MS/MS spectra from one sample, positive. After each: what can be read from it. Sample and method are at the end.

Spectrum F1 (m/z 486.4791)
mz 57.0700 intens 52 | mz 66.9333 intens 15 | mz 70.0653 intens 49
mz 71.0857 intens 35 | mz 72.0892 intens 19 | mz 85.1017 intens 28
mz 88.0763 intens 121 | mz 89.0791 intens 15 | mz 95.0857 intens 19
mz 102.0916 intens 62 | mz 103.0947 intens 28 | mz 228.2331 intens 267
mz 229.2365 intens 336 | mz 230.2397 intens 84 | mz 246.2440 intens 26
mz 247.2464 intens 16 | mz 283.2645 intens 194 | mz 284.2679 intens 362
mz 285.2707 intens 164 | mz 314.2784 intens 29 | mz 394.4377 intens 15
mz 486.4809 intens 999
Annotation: Tentative composition C30H62NO3+. The selected precursor is its M+2 isotope peak. Retention time: 672 s. Collision energy 35.

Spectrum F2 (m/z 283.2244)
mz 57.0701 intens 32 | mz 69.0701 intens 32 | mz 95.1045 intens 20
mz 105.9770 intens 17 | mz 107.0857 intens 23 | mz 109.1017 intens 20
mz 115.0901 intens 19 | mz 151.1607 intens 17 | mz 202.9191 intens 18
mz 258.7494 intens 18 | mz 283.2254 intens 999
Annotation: The ion is C15H32NaO3+. Another ion of the same compound would help confirm this. Retention time: 711 s. Collision energy 35.

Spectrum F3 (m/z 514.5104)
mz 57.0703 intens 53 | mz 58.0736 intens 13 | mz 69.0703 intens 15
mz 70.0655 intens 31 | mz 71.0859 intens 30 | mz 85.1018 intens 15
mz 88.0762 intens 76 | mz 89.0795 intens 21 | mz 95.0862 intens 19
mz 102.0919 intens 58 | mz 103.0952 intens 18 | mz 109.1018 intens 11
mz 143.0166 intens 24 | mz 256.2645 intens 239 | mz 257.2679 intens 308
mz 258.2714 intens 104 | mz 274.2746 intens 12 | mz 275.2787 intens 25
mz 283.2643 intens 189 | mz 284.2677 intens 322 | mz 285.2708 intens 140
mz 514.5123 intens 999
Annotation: Tentative composition C32H66NO3+. The selected precursor is its M+2 isotope peak. Retention time: 711 s. Collision energy 35.

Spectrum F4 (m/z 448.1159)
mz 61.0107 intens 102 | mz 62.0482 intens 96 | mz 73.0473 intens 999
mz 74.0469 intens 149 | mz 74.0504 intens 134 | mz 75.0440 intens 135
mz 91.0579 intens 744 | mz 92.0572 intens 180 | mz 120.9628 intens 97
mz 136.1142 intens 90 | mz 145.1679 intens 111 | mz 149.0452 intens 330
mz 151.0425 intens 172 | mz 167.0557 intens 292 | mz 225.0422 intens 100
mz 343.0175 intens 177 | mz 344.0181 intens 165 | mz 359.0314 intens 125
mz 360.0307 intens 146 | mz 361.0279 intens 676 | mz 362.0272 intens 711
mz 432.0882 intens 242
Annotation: Reads as metal adduct ion. Confidence 0.89. Retention time: 798 s. Collision energy 35.

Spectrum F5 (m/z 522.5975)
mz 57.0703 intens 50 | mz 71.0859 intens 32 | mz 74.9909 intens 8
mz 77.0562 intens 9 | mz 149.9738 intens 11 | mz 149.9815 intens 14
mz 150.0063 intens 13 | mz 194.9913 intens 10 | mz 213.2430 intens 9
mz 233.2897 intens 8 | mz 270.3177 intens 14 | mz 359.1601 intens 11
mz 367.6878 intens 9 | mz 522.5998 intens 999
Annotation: Tentatively N,N-Didodecyl-1-dodecanamine, CCCCCCCCCCCCN(CCCCCCCCCCCC)CCCCCCCCCCCC or a related isomer (C36H75N, [M+H]+). Retention time: 697 s. Collision energy 35.

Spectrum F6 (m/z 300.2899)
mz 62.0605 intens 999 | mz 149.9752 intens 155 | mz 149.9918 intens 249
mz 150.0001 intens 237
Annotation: Likely Palmitoylethanolamide, CCCCCCCCCCCCCCCC(=O)NCCO or a close isomer (C18H37NO2, [M+H]+). Class: Organonitrogen compounds. Confidence 0.80. Retention time: 685 s. Collision energy 35.
Ranked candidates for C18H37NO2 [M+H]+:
Palmitoylethanolamide, CCCCCCCCCCCCCCCC(=O)NCCO, p=0.19
something else, p=0.81
Peak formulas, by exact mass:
62.0605 = C2H8NO+

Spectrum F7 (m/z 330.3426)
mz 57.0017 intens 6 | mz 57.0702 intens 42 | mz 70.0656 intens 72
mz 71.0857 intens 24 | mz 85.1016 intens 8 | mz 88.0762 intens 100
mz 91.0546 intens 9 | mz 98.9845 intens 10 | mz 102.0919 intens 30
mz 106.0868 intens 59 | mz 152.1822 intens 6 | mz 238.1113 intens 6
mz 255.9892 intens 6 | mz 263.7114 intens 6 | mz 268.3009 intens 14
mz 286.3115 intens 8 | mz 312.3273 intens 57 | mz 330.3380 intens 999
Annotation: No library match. No confident formula. Small ions: 106.0868 C4H12NO2+, 102.0919 C5H12NO+, 91.0546 C7H7+, 88.0762 C4H10NO+, 85.1016 C6H13+, 71.0857 C5H11+, 70.0656 C4H8N+, 57.0702 C4H9+. Possible markers: 70.0656 (proline immonium). Retention time: 612 s. Collision energy 35.

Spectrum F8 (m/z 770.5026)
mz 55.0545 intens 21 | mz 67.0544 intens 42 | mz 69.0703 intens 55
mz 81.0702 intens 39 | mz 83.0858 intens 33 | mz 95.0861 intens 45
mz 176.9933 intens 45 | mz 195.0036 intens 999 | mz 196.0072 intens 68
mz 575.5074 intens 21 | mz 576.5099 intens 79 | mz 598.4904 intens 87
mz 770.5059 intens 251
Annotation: Tentative composition C40H75NaO10P+. Retention time: 644 s. Collision energy 35.

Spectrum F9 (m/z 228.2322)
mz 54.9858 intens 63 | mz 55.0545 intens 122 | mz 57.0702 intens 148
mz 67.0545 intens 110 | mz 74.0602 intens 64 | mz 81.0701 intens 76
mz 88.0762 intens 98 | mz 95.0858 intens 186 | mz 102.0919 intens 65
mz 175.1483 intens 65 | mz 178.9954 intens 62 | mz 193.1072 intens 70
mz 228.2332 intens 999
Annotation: Likely Tetradecanamide, CCCCCCCCCCCCCC(N)=O or a close isomer (C14H29NO, [M+H]+). Class: Fatty Acyls. Confidence 0.81. Retention time: 648 s. Collision energy 35.
Ranked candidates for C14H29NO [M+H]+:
Tetradecanamide, CCCCCCCCCCCCCC(N)=O, p=0.81
something else, p=0.19
Peak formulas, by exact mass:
55.0545 = C4H7+
57.0702 = C4H9+
67.0545 = C5H7+
74.0602 = C3H8NO+
81.0701 = C6H9+
88.0762 = C4H10NO+
95.0858 = C7H11+
102.0919 = C5H12NO+
228.2332 = C14H30NO+ (precursor)

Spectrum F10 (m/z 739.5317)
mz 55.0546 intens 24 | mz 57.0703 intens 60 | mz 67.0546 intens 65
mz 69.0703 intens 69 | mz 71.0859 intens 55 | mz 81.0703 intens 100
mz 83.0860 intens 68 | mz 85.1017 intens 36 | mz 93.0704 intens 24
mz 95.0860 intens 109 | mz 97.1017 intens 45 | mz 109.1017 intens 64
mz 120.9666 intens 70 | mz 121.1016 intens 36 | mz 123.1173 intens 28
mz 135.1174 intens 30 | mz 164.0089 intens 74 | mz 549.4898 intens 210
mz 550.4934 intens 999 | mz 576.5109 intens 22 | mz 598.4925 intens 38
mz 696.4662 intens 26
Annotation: The ion is C38H77NO10P+. The selected precursor is its M+1 isotope peak. Retention time: 654 s. Collision energy 35.

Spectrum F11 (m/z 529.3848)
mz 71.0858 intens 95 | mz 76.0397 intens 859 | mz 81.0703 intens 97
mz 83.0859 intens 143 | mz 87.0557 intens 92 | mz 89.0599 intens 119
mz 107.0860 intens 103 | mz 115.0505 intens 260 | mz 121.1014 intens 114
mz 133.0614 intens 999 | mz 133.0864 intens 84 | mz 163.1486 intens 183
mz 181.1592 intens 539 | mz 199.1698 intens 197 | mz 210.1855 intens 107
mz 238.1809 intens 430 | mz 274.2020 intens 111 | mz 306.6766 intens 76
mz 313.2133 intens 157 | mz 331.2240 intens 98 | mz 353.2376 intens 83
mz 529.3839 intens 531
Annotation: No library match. Candidate ion formulas, none certain: C28H53N2O7+ (score 0.85, explains 97%). Assuming C28H53N2O7+: assigned ions: 331.2240 C16H31N2O5+, 313.2133 C16H29N2O4+, 274.2020 C14H28NO4+, 238.1809 C14H24NO2+, 210.1855 C13H24NO+, 199.1698 C12H23O2+, 181.1592 C12H21O+, 163.1486 C12H19+, 133.0614 C4H9N2O3+, 121.1014 C9H13+, 115.0505 C4H7N2O2+, 107.0860 C8H11+, 87.0557 C3H7N2O+, 83.0859 C6H11+, 81.0703 C6H9+, 76.0397 C2H6NO2+, 71.0858 C5H11+. Retention time: 628 s. Collision energy 35.

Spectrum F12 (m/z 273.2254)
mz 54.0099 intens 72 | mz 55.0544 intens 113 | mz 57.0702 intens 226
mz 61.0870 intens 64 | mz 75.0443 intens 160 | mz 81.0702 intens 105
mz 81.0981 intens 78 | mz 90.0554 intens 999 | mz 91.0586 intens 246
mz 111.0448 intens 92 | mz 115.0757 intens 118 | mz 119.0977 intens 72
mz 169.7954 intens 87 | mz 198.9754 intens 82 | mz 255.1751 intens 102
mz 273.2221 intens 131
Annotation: A weak lead: FA 12:0 amide of alanine, C15H29NO3, [M+H]+. The selected precursor is its M+1 isotope peak. Confidence 0.62. Retention time: 621 s. Collision energy 35.

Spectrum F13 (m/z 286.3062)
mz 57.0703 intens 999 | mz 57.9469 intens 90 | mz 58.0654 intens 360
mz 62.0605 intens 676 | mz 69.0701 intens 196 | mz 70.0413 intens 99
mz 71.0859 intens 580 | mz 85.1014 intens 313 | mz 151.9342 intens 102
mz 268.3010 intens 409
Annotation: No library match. No confident formula. Small ions: 85.1014 C6H13+, 71.0859 C5H11+, 69.0701 C5H9+, 62.0605 C2H8NO+, 58.0654 C3H8N+, 57.0703 C4H9+. Retention time: 612 s. Collision energy 35.

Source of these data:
Organism or sample type: Vibrio cholerae
Acquired on: Thermo Fusion Orbitrap
Material: bacterial cells
Strain: N16961 background
Method: rp pos
Sample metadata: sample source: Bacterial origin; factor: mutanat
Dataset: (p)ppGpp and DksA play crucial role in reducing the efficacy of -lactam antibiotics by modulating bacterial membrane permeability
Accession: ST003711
